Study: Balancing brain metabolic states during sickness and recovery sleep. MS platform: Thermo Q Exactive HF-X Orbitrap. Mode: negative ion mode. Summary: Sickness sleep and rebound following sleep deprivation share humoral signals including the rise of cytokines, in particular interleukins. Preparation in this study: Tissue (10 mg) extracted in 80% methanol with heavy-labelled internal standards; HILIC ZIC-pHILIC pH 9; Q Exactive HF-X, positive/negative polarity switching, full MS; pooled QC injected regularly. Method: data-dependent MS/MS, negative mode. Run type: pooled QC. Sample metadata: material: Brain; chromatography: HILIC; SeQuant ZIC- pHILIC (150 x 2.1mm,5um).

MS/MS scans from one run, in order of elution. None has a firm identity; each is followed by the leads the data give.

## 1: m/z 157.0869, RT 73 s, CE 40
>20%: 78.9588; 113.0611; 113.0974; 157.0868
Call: Ion C8H13O3-, likely [M-H]- of C8H14O3; structure open. (p = 0.86) The spectrum may be mixed.
Peak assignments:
- m/z 157.0868 C8H13O3- (precursor)
- m/z 113.0974 C7H13O- (loss of CO2)
- m/z 113.0611 C6H9O2- (loss of C2H4O)

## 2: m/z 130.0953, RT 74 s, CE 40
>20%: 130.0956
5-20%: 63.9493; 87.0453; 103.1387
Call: Composition C7H13O2-; not identified further. The selected precursor is its M+1 isotope peak.

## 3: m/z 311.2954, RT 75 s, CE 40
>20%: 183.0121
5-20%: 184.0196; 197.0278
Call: Ion formula probably C20H39O2-. The spectrum may be mixed.

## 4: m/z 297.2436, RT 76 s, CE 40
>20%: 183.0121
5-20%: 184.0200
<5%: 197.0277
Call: Ion C18H33O3-, likely [M-H]- of C18H34O3; structure open. The spectrum may be mixed.

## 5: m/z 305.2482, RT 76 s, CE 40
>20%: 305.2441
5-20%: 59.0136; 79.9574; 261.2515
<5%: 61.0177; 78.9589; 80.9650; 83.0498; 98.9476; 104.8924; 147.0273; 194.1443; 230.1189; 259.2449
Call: Not annotated. The spectrum may be mixed.

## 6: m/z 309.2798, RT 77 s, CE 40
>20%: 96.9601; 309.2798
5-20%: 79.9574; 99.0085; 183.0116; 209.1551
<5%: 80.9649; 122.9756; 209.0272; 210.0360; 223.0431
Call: Ion formula probably C20H37O2-. The spectrum may be mixed.

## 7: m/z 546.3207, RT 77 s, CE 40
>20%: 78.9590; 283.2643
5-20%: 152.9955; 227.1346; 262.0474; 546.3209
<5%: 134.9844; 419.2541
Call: Ion formula probably C27H49NO8P-. Likely class: Glycerophospholipids. (p = 0.51).
Peak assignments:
- m/z 546.3209 C27H49NO8P- (precursor)
- m/z 283.2643 C18H35O2-
- m/z 152.9955 C3H6O5P-
- m/z 134.9844 C3H4O4P-
- m/z 78.9590 O3P-

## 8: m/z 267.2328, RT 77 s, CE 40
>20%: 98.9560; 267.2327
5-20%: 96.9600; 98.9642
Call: Composition C17H31O2-; not identified further. May be an in-source fragment. The spectrum may be mixed.

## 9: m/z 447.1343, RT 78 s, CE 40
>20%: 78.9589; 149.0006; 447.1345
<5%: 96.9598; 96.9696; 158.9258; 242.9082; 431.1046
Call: Ion formula probably C19H29O8P2-. (p = 0.57).
Peak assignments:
- m/z 447.1345 C19H29O8P2- (precursor)
- m/z 149.0006 C4H6O4P-
- m/z 96.9696 H2O4P-
- m/z 78.9589 O3P-
Chance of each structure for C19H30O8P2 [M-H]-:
- CC(C)(C)c1ccc(OP2(=O)OCC3(COP(=O)(O)OC3)CO2)c(C(C)(C)C)c1 (47%)
- something else (53%)

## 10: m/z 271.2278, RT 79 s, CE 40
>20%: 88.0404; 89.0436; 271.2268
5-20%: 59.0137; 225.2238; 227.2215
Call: Ion formula probably C16H31O3-. Some main peaks are unassigned, so the spectrum may be mixed. The spectrum may be mixed.

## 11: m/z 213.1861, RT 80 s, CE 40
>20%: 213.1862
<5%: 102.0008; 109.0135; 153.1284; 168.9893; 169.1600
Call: Ion C13H25O2-, likely [M-H]- of C13H26O2; structure open.

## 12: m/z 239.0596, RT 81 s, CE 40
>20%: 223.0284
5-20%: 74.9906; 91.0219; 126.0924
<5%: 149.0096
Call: Candidate ion formulas, none certain: C8H15O6S- (69% of fragment height). The first would be C8H16O6S as [M-H]-. Under C8H15O6S-: peaks explained: 223.0284 C7H11O6S-, 149.0096 C4H5O6-, 91.0219 C3H7OS-, 74.9906 C2H3OS-. The spectrum may be mixed.

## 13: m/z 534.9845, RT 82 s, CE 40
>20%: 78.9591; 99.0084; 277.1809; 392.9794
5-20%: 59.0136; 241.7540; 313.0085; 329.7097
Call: Unknown.

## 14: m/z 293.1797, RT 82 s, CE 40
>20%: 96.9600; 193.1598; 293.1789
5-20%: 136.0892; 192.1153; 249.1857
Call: Tentatively Myristyl sulfate, CCCCCCCCCCCCCCOS(=O)(=O)O or a related isomer (C14H30O4S, [M-H]-). Likely class: Organic sulfuric acids and derivatives. (p = 0.55).
Peak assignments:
- m/z 293.1789 C14H29O4S- (precursor)
- m/z 193.1598 C13H21O- (loss of CH8O3S)
- m/z 96.9600 HO4S- (loss of C14H28)
Chance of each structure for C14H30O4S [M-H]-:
- Myristyl sulfate, CCCCCCCCCCCCCCOS(=O)(=O)O (55%)
- sodium-tetradecyl-sulfate, CCCCC(CC)CCC(CC(C)C)OS(=O)(=O)O (23%)
- something else (22%)

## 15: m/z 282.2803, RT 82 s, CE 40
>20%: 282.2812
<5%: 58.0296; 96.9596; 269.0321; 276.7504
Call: Ion C18H36NO-, likely [M-H]- of C18H37NO; structure open. The spectrum may be mixed.

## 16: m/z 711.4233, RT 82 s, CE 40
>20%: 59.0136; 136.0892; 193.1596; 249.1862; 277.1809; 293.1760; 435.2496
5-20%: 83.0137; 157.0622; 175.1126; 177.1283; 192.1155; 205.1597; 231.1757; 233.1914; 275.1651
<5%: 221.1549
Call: Candidate ion formulas, none certain: C40H59N2O9- (98% of fragment height).
